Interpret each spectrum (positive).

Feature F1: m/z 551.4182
Intense, above 50% of base peak: 488.3503 [C26H51NO5P+ loss of C2H9NO] 264.2689 [C18H34N+]
Moderate, 10-50%: 408.3833 [C26H50NO2+ loss of C2H10NO4P] 390.3740 [C26H48NO+ loss of C2H12NO5P] 184.0740 70.9751
Faint, below 10%: 526.4247 495.2629 423.4181 142.9483 107.9182 79.0307 71.0600
Assignment: Tentative composition C28H60N2O6P+. Confidence 0.67. It comes off at 16.8 min.
Chance of each structure for C28H56NO6P [M+NH4]+: CCCCCCCCCCCCCC=CC(O)C(COP(=O)(O)OCC)NC(=O)CCCCCCC (in silico) (0.09) | not listed (0.91)

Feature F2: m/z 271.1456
Intense, above 50% of base peak: 215.0835 [C10H16O3P+ loss of C4H8] 159.0208 [C6H8O3P+ loss of C8H16]
Moderate, 10-50%: 57.0709 [C4H9+]
Faint, below 10%: 249.8931 176.0015
Assignment: Ion C14H24O3P+, likely [M+H]+ of C14H23O3P; structure open. Likely class: Benzene and substituted derivatives. Confidence 0.86. It comes off at 16.8 min.
Chance of each structure for C14H23O3P [M+H]+: (2,4-ditert-butylphenyl) dihydrogen phosphite, CC(C)(C)c1ccc(OP(O)O)c(C(C)(C)C)c1 (0.19) | not listed (0.81)

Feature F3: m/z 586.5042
Intense, above 50% of base peak: 187.0604 [C8H11O5+] 169.0498 [C8H9O4+]
Moderate, 10-50%: 299.1867 [C16H27O5+] 184.0730 71.0185
Faint, below 10%: 300.0177 285.1991 279.6892 108.1168 101.8586 71.0863 [C5H11+] 71.0142 63.8907
Assignment: Tentative composition C34H68NO6+. Confidence 0.60. It comes off at 16.9 min.

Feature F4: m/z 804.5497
Intense, above 50% of base peak: 804.5524 [C44H80NNaO8P+ precursor] 745.4785 [C41H71NaO8P+ loss of C3H9N] 621.4860
Moderate, 10-50%: 184.0735 146.9819 [C2H5NaO4P+] 86.0971 [C5H12N+]
Faint, below 10%: 599.5036 524.3108 465.2389
Assignment: Ion C44H80NNaO8P+, likely [M+Na]+ of C44H80NO8P; structure open. Likely class: Glycerophospholipids. Confidence 0.72. It comes off at 17.0 min.

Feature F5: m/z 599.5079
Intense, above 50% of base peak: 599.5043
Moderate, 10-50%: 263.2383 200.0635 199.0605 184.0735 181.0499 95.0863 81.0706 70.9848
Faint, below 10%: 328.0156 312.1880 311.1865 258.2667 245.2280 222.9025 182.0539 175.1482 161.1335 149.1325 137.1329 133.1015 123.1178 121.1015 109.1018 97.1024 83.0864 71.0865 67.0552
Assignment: Low-mass fragments fit 137.1329 C10H17+, 121.1015 C9H13+, 109.1018 C8H13+, 95.0863 C7H11+, 81.0706 C6H9+. No formula scored well. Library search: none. It comes off at 17.0 min.

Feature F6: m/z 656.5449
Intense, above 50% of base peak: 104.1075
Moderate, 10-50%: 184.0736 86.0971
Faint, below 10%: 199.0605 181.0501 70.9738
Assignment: Ranked ion formulas (unconfirmed): C38H74NO7+, score 0.66. The first would be C38H73NO7 as [M+H]+. Assuming C38H74NO7+: peaks explained: 199.0605 C9H11O5+, 104.1075 C5H14NO+, 86.0971 C5H12N+. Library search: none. It comes off at 17.0 min.

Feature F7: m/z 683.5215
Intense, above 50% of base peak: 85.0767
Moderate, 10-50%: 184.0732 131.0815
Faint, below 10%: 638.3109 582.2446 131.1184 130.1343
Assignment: Low-mass fragments fit 131.1184 C6H15N2O+, 131.0815 C5H11N2O2+, 85.0767 C4H9N2+. No formula scored well. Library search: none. It comes off at 17.1 min.

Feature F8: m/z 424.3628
Intense, above 50% of base peak: 239.1493 [C10H23O6+ loss of C12H27N]
Moderate, 10-50%: 182.0539 181.0502 133.0860
Faint, below 10%: 375.9291 340.9754 280.2634 203.1835 201.9304 124.0107 89.0602
Assignment: [M+NH4]+ of C22H46O6; probably Laureth-5, CCCCCCCCCCCCOCCOCCOCCOCCOCCO or a near isomer. Likely class: Organooxygen compounds. Confidence 0.72. It comes off at 17.2 min.
Chance of each structure for C22H46O6 [M+NH4]+: Laureth-5, CCCCCCCCCCCCOCCOCCOCCOCCOCCO (0.16) | CCCCCCCCCCC(C)OCCOCCOCCOCCOCCO (0.16) | not listed (0.68)

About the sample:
MS platform: Q Exactive
Preparation in this study: Mouse whole brain chloroform lipid extract diluted 3x; reverse phase LC, Q Exactive, positive electrospray, MS/MS with inclusion list at several collision energies.
Run type: standard
Material: lipid standard mix
Project: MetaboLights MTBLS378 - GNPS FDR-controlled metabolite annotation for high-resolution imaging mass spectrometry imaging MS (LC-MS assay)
